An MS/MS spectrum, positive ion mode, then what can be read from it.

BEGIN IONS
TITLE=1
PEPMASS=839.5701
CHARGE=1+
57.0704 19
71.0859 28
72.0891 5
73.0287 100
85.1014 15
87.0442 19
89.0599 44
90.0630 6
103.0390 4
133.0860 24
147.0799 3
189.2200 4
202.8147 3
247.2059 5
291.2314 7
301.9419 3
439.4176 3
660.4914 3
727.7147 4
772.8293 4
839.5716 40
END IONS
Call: Likely formula C41H84O15 ([M+Na]+, ion C41H84NaO15+). This ion alone may not settle the call. (p = 0.73). Retention 278 s.
Annotated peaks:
- 57.0704: C4H9+
- 71.0859: C5H11+
- 73.0287: C3H5O2+
- 85.1014: C6H13+
- 87.0442: C4H7O2+
- 89.0599: C4H9O2+
- 103.0390: C4H7O3+
- 133.0860: C6H13O3+
- 247.2059: C17H27O+
- 839.5716: precursor

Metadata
Organism or sample type: Homo sapiens
Acquired on: Q Exactive
Study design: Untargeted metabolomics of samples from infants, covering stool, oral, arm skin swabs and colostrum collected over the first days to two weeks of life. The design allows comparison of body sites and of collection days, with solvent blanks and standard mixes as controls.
Sample metadata: extract: ethanol-water (9:1); material: oral cavity swab; time: day 6; method: C18 reverse phase, positive ESI, Q Exactive
MassIVE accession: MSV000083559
